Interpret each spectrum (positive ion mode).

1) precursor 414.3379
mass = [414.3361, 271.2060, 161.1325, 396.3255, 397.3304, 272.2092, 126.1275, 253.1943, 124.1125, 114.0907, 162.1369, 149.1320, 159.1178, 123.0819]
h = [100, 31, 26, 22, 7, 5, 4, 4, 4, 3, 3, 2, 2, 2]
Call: [M+H]+ of C27H43NO2; best candidate, uncertain: Solasodine, CC1CCC2(NC1)OC1CC3C4CC=C5CC(O)CCC5(C)C4CCC3(C)C1C2C. It comes off at 4.7 min.
Fragment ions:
114.0907 = C6H12NO+
124.1125 = C8H14N+
126.1275 = C8H16N+
149.1320 = C11H17+
159.1178 = C12H15+
161.1325 = C12H17+
253.1943 = C19H25+
271.2060 = C19H27O+
396.3255 = C27H42NO+
414.3361 = C27H44NO2+ (precursor)
Ranked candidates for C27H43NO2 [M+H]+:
Solasodine, CC1CCC2(NC1)OC1CC3C4CC=C5CC(O)CCC5(C)C4CCC3(C)C1C2C: 60%
CC1CCC2(NC1)OC1CC3C4CCC5CCC=C(O)C5(C)C4CCC3(C)C1C2C: 6%
other: 34%

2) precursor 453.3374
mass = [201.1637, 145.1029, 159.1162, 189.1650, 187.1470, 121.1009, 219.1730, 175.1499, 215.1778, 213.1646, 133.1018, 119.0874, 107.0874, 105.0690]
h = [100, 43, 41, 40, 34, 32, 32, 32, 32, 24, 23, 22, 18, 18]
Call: Likely formula C30H46O4 ([M+H-H2O]+, ion C30H45O3+). This scan alone may not settle the call. It comes off at 5.3 min.
Fragment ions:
105.0690 = C8H9+
121.1009 = C9H13+
133.1018 = C10H13+
159.1162 = C12H15+
201.1637 = C15H21+
213.1646 = C16H21+
Ranked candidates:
Sculponeatic acid, CC1(C)C=C(CO)C2(C)C1CCC1(C)C2CC=C2C3C(O)C(C)(C)CCC3(C(=O)O)CCC21C as [M+H-H2O]+: 3%
CC1CCC23CCC4(C)C5(C)CCC6C(C)(C)C(=O)CCC6(C)C5C=CC4(OC2=O)C3C1C as [M+H]+: 3%
CC(C)C1C2CC3(CCC4(C)C(=CCC5C6(C)CCC(=O)C(C)(C)C6CCC54C)C13)C(=O)O2 as [M+H]+: 3%
Wilforlide B, CC12CC(OC1=O)C1(C)CCC3(C)C(=CCC4C5(C)CCC(=O)C(C)(C)C5CCC43C)C1C2 as [M+H]+: 3%
other: 88%

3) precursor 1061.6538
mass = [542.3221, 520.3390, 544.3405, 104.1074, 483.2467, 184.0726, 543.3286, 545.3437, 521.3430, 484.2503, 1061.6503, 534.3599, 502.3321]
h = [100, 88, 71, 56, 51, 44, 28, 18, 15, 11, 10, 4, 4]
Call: Best ion formula, uncertain: C52H100N2NaO14P2+. Some main peaks are unassigned, so the spectrum may be mixed. It comes off at 6.6 min.

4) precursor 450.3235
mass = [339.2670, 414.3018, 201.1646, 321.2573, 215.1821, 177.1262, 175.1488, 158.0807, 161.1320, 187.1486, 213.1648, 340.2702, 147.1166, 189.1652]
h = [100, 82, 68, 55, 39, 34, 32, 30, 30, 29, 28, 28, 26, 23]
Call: [M+H]+ of C26H43NO5; best candidate, uncertain: Glycoursodeoxycholic acid, CC(CCC(=O)NCC(=O)O)C1CCC2C3C(O)CC4CC(O)CCC4(C)C3CCC12C. It comes off at 4.9 min.
Fragment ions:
147.1166 = C11H15+
158.0807 = C7H12NO3+
161.1320 = C12H17+
175.1488 = C13H19+
187.1486 = C14H19+
201.1646 = C15H21+
213.1648 = C16H21+
321.2573 = C24H33+
339.2670 = C24H35O+
414.3018 = C26H40NO3+
Ranked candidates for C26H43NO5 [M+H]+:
Glycoursodeoxycholic acid, CC(CCC(=O)NCC(=O)O)C1CCC2C3C(O)CC4CC(O)CCC4(C)C3CCC12C: 68%
glycodeoxycholic acid, CC(CCC(=O)NCC(=O)O)C1CCC2C3CCC4CC(O)CCC4(C)C3CC(O)C12C: 3%
other: 29%

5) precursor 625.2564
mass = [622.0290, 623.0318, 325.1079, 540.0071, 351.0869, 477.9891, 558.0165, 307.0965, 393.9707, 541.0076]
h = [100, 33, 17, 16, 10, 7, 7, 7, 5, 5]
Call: Ion formula C36H37N2O8+; adduct and structure open. Some main peaks are unassigned, so the spectrum may be mixed. It comes off at 4.1 min.

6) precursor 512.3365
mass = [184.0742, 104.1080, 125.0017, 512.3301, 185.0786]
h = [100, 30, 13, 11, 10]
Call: Tentatively the lipid LPC 16:0;O (C24H50NO8P, [M+H]+). This scan alone may not settle the call. It comes off at 6.0 min.
Fragment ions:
104.1080 = C5H14NO+
184.0742 = C5H15NO4P+
512.3301 = C24H51NO8P+ (precursor)

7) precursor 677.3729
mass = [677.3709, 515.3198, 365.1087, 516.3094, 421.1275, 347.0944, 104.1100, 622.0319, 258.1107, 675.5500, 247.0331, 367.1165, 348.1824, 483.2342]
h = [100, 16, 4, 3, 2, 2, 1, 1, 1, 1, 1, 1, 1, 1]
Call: Best ion formula, uncertain: C31H58NaO14+. It comes off at 6.6 min.
Fragment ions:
347.0944 = C12H20NaO10+
365.1087 = C14H21O11+
515.3198 = C25H48NaO9+
677.3709 = C31H58NaO14+ (precursor)

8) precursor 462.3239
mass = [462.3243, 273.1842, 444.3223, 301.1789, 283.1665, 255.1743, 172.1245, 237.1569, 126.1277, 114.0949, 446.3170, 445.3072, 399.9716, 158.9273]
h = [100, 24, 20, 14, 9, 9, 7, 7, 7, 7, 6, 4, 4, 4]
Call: Best ion formula, uncertain: C27H44NO5+. This scan alone may not settle the call. It comes off at 3.1 min.
Fragment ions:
126.1277 = C8H16N+
172.1245 = C13H16+•
255.1743 = C18H23O+
273.1842 = C18H25O2+
301.1789 = C19H25O3+
462.3243 = C27H44NO5+ (precursor)

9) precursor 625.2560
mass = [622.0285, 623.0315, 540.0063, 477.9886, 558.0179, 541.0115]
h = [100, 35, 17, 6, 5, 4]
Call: Best ion formula, uncertain: C36H37N2O8+. Some main peaks are unassigned, so the spectrum may be mixed. It comes off at 3.2 min.

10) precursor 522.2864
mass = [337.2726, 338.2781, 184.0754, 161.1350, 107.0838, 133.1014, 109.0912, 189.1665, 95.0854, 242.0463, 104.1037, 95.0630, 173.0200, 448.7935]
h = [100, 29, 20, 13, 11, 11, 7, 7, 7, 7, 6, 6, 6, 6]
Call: Fragments with one fitting formula: 133.1014 C10H13+, 95.0854 C7H11+. It comes off at 6.1 min.

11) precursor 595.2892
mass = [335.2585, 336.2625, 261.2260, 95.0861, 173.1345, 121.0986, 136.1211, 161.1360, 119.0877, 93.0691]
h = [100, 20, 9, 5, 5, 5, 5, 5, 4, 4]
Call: Likely the lipid LPI 18:3 (C27H47O12P, [M+H]+). This ion alone may not settle the call. It comes off at 5.3 min.
Fragment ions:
93.0691 = C7H9+
95.0861 = C7H11+
335.2585 = C21H35O3+

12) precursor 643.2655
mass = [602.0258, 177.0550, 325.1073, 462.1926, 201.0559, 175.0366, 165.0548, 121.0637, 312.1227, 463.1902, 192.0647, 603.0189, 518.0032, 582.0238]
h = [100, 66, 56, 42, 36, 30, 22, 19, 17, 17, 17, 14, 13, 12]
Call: Best ion formula, uncertain: C36H39N2O9+. It comes off at 3.3 min.
Fragment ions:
165.0548 = C9H9O3+
177.0550 = C10H9O3+
192.0647 = C10H10NO3+
312.1227 = C18H18NO4+
325.1073 = C19H17O5+
462.1926 = C27H28NO6+
463.1902 = C31H27O4+
Ranked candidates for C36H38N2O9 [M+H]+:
Cannabisin E, COc1cc(C(O)C(Oc2ccc(C=CC(=O)NCCc3ccc(O)cc3)cc2OC)C(=O)NCCc2ccc(O)cc2)ccc1O: 40%
COc1cc(C=CC(=O)NCCc2ccc(O)cc2)cc(OC(C(=O)NCCc2ccc(O)cc2)C(O)c2ccc(O)c(OC)c2)c1: 7%
other: 53%

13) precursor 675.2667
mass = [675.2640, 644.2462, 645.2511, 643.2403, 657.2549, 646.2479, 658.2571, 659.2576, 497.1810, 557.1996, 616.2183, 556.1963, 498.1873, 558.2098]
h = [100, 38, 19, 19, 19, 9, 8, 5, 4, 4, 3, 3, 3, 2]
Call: Precursor loses H2O to 657.2549, CH4O to 643.2403. It comes off at 5.2 min.

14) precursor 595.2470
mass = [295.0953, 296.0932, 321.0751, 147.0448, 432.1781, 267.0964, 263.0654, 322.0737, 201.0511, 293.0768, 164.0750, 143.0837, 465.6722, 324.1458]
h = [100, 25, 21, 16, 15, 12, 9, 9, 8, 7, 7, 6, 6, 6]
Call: Likely formula C35H34N2O7 ([M+H]+, ion C35H35N2O7+). It comes off at 4.0 min.
Fragment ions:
147.0448 = C9H7O2+
201.0511 = C7H9N2O5+
263.0654 = C12H11N2O5+
267.0964 = C12H15N2O5+
293.0768 = C13H13N2O6+
295.0953 = C18H15O4+
296.0932 = C17H14NO4+
321.0751 = C19H13O5+
324.1458 = C16H22NO6+
432.1781 = C26H26NO5+
Ranked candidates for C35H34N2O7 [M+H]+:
COc1cc(C2Oc3ccc(C=CC(=O)NCCc4ccc(O)cc4)cc3C2C(=O)NCCc2ccc(O)cc2)ccc1O: 20%
COc1cc(C=CC(=O)NCCc2ccc(O)cc2)cc2c1OC(c1ccc(O)cc1)C2C(=O)NCCc1ccc(O)cc1 (in silico): 14%
other: 66%

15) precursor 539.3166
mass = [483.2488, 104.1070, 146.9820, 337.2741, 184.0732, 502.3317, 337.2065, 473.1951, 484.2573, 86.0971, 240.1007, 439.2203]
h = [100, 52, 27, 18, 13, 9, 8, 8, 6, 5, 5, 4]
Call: Fragments with one fitting formula: 104.1070 C5H14NO+, 86.0971 C5H12N+. Often a marker: 104.1070 (choline); isomers are possible. It comes off at 6.6 min.

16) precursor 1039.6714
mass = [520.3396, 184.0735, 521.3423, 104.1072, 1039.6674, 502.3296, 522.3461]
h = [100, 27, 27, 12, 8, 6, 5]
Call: Best ion formula, uncertain: C52H101N2O14P2+. Some main peaks are unassigned, so the spectrum may be mixed. It comes off at 6.6 min.

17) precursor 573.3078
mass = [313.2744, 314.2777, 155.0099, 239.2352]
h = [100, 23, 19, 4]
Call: Likely the lipid LPI 16:0 (C25H49O12P, [M+H]+). It comes off at 6.4 min.
Fragment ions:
155.0099 = C3H8O5P+
313.2744 = C19H37O3+

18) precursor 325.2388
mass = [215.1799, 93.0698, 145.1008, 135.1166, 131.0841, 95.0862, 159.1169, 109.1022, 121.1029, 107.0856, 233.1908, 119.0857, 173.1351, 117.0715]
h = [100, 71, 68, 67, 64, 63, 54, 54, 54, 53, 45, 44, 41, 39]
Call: Likely the lipid MG 16:3 (C19H32O4, [M+H]+). It comes off at 5.5 min.
Fragment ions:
93.0698 = C7H9+
95.0862 = C7H11+
107.0856 = C8H11+
119.0857 = C9H11+
135.1166 = C10H15+
145.1008 = C11H13+
159.1169 = C12H15+
215.1799 = C16H23+
233.1908 = C16H25O+

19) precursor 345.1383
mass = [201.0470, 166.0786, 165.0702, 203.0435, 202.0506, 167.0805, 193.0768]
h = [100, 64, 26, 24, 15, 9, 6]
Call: Likely De(carboxymethoxy) cetirizine acetic acid, O=C(O)CN1CCN(C(c2ccccc2)c2ccc(Cl)cc2)CC1 (C19H21ClN2O2, [M+H]+). It comes off at 3.6 min.
Fragment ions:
165.0702 = C13H9+
166.0786 = C13H10+•
201.0470 = C13H10Cl+ (piece *C(c1ccccc1)c1ccc(Cl)cc1)
Ranked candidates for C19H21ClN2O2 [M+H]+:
De(carboxymethoxy) cetirizine acetic acid, O=C(O)CN1CCN(C(c2ccccc2)c2ccc(Cl)cc2)CC1: 78%
other: 22%

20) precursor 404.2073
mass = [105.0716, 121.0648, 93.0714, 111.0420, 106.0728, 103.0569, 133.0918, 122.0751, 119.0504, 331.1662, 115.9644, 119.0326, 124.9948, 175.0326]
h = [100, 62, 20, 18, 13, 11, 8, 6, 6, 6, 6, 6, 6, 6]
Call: Ion formula C22H30NO6+; adduct and structure open. This scan alone may not settle the call. Some main peaks are unassigned, so the spectrum may be mixed. It comes off at 4.9 min.

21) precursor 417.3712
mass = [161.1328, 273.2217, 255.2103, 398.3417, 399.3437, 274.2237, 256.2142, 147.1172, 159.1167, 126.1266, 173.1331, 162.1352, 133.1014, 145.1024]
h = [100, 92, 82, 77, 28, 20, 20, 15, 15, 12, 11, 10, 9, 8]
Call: Tentative formulas, best first: C23H49N2O4+ (45% of fragment height). Fragments with one fitting formula: 173.1331 C13H17+, 161.1328 C12H17+, 159.1167 C12H15+, 147.1172 C11H15+, 133.1014 C10H13+. It comes off at 4.5 min.

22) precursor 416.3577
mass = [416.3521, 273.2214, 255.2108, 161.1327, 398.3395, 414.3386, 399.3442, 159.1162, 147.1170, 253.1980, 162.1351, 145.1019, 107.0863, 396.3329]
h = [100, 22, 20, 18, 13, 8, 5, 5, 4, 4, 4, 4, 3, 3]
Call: Fragments with one fitting formula: 161.1327 C12H17+, 159.1162 C12H15+, 147.1170 C11H15+, 145.1019 C11H13+, 107.0863 C8H11+. It comes off at 4.4 min.

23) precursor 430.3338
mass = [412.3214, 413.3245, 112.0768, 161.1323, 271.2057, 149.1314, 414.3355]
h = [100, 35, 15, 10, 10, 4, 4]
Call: Likely formula C27H43NO3 ([M+H]+, ion C27H44NO3+). This scan alone may not settle the call. It comes off at 3.9 min.
Fragment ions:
161.1323 = C12H17+
271.2057 = C19H27O+
412.3214 = C27H42NO2+

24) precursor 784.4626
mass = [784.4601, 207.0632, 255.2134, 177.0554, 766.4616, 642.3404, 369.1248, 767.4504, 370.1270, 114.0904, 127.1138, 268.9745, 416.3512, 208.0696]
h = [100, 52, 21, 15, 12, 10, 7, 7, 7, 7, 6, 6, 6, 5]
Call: Ion formula C44H66NO11+; adduct and structure open. This scan alone may not settle the call. It comes off at 3.2 min.

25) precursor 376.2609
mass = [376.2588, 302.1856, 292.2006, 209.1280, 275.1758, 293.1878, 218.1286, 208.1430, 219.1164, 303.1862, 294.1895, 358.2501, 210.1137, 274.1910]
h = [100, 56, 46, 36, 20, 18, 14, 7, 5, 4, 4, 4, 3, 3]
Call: Tentatively CC(C)(C)C(=O)Nc1cc(NC(=O)C(C)(C)C)cc(NC(=O)C(C)(C)C)c1 or a related isomer (C21H33N3O3, [M+H]+). It comes off at 5.3 min.
Fragment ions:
209.1280 = C11H17N2O2+
218.1286 = C12H16N3O+
274.1910 = C16H24N3O+
275.1758 = C16H23N2O2+
292.2006 = C16H26N3O2+
293.1878 = C19H23N3+•
302.1856 = C17H24N3O2+
358.2501 = C21H32N3O2+
376.2588 = C21H34N3O3+ (precursor)
Ranked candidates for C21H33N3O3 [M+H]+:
CC(C)(C)C(=O)Nc1cc(NC(=O)C(C)(C)C)cc(NC(=O)C(C)(C)C)c1: 41%
other: 59%

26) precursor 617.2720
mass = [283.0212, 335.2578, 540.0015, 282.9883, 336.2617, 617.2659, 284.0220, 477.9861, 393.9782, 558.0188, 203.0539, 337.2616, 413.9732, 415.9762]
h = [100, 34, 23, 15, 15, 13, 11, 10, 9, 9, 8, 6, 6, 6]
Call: Likely formula C27H47O12P ([M+Na]+, ion C27H47NaO12P+). It comes off at 5.3 min.
Fragment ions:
203.0539 = C8H11O6+
335.2578 = C21H35O3+
617.2659 = C27H47NaO12P+ (precursor)

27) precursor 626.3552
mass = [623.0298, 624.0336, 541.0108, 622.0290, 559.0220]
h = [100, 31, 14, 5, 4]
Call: Ion formula C32H52NO11+; adduct and structure open. Some main peaks are unassigned, so the spectrum may be mixed. It comes off at 4.0 min.

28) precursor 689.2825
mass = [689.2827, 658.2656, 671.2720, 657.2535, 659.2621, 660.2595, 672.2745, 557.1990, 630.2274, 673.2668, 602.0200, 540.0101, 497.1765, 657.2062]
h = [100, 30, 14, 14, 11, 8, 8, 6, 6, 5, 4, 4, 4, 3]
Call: Precursor loses H2O to 671.2720, CH4O to 657.2535. It comes off at 5.5 min.

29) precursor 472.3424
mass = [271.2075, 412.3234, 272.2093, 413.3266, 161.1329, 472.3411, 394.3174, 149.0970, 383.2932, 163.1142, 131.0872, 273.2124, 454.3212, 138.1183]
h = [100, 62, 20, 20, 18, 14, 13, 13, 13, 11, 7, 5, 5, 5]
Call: Fragments with one fitting formula: 161.1329 C12H17+, 149.0970 C10H13O+. It comes off at 4.8 min.

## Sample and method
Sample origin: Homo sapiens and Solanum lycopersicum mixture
MS platform: maXis
Study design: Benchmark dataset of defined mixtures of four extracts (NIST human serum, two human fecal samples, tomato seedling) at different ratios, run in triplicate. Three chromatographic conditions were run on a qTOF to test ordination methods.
Run details: material: mixture of human serum (NIST SRM 1950), human fecal extracts and tomato seedling extract; extract: 70/30 methanol/water, SPE Oasis HLB; serum percent: 50
Data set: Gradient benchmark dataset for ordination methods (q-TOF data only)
